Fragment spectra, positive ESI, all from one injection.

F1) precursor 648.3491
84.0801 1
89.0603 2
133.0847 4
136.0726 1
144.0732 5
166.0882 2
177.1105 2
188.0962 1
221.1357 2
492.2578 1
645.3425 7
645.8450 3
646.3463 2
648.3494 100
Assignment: By mass alone: 89.0603 C4H9O2+, 84.0801 C5H10N+. Commonly read as 89.0603 (polyethylene glycol unit), 84.0801 (lysine or pipecolate immonium), though other structures fit. Observed at 4.1 min.

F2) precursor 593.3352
89.0594 12
133.0835 24
134.0872 5
144.0741 16
166.0893 11
177.1074 17
178.1124 5
221.1331 5 C17H17+
343.1591 100 C14H23N4O6+
344.1646 22
466.2222 5 C27H32NO6+
467.2327 8
591.3058 17
Assignment: Ion C33H45N4O6+, likely [M+H]+ of C33H44N4O6; structure open. Class: Tetrapyrroles and derivatives. A better scan would help confirm this. (p = 0.80). Observed at 4.0 min.
Structure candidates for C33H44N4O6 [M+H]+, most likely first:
  CCC1=C(C)C(=O)NC1CC1=NC(=Cc2[nH]c(CC3NC(=O)C(CC)C3C)c(C)c2CCC(=O)O)C(CCC(=O)O)=C1C (in silico): 10%
  CCC=C(C)C(Cc1[nH]c(C=C2N=C(CC3NC(=O)C(C)=C3CC)C(C)=C2CCC(=O)O)c(CCC(=O)O)c1C)NC=O: 3%
  other: 87%

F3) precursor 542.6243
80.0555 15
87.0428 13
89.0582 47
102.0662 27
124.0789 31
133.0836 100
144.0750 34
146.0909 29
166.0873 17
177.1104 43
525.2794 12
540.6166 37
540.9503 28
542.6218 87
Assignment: By mass alone: 89.0582 C4H9O2+, 87.0428 C4H7O2+. Commonly read as 89.0582 (polyethylene glycol unit), though other structures fit. Observed at 4.3 min.

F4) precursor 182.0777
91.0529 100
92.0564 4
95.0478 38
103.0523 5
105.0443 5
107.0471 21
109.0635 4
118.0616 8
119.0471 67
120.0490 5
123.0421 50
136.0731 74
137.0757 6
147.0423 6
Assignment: Precursor loses CH2O2 to 136.0731, C2H5NO2 to 107.0471. Observed at 0.4 min.

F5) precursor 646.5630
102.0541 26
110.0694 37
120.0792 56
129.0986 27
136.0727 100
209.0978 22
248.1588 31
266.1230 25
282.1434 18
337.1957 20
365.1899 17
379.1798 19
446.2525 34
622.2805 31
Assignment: By mass alone: 102.0541 C4H8NO2+. Observed at 4.1 min.

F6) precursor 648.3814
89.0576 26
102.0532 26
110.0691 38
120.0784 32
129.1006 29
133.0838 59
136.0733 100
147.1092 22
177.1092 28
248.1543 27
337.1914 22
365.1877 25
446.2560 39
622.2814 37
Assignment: By mass alone: 102.0532 C4H8NO2+, 89.0576 C4H9O2+. Commonly read as 89.0576 (polyethylene glycol unit), though other structures fit. Observed at 4.1 min.

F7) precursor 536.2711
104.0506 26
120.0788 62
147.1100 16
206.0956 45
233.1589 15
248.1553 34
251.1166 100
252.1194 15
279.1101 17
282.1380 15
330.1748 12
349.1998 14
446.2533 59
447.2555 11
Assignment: No confident match or formula. Observed at 3.7 min.

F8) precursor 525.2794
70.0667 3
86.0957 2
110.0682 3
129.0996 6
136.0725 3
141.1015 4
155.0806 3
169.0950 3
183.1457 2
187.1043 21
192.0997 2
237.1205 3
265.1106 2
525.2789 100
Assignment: By mass alone: 86.0957 C5H12N+, 70.0667 C4H8N+. Observed at 3.2 min.

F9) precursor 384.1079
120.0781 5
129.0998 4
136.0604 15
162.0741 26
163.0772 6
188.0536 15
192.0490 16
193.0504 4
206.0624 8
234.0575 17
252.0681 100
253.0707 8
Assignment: Tentative formulas, best first: C17H22NO7S+, score 0.12. Precursor loses C5H8O4 to 252.0681. Observed at 0.5 min.

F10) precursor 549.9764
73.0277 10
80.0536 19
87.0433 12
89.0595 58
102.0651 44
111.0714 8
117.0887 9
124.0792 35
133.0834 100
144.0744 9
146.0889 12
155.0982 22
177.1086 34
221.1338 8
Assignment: By mass alone: 89.0595 C4H9O2+, 87.0433 C4H7O2+, 73.0277 C3H5O2+. Commonly read as 89.0595 (polyethylene glycol unit), though other structures fit. Observed at 4.3 min.

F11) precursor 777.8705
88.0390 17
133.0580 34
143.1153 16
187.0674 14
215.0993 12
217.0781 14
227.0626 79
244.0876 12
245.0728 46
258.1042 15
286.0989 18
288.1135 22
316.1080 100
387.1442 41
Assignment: By mass alone: 88.0390 C3H6NO2+. Observed at 3.0 min.

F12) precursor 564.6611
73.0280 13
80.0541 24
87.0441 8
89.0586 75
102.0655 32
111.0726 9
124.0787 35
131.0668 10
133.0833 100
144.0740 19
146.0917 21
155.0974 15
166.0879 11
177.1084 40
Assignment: By mass alone: 89.0586 C4H9O2+, 87.0441 C4H7O2+, 73.0280 C3H5O2+. Commonly read as 89.0586 (polyethylene glycol unit), though other structures fit. Observed at 4.3 min.

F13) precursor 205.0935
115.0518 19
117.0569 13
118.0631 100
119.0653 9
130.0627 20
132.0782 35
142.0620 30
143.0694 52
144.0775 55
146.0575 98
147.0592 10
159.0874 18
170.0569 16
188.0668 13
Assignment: Precursor loses NH3 to 188.0668, H2O + NH3 to 170.0569, CH2O2 to 159.0874, C2H5NO2 to 130.0627. Observed at 0.8 min.

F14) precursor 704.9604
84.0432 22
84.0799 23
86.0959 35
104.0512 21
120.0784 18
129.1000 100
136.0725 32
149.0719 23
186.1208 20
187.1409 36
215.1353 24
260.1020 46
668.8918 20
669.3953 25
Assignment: By mass alone: 86.0959 C5H12N+, 84.0799 C5H10N+. Commonly read as 86.0959 (leucine or isoleucine immonium), 84.0799 (lysine or pipecolate immonium), though other structures fit. Observed at 4.0 min.

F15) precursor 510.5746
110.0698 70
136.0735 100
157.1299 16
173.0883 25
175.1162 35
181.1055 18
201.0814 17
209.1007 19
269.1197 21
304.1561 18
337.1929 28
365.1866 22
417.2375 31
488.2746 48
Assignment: Not annotated. Observed at 2.7 min.

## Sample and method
Organism or sample type: Homo sapiens
Mass spectrometer: impact
This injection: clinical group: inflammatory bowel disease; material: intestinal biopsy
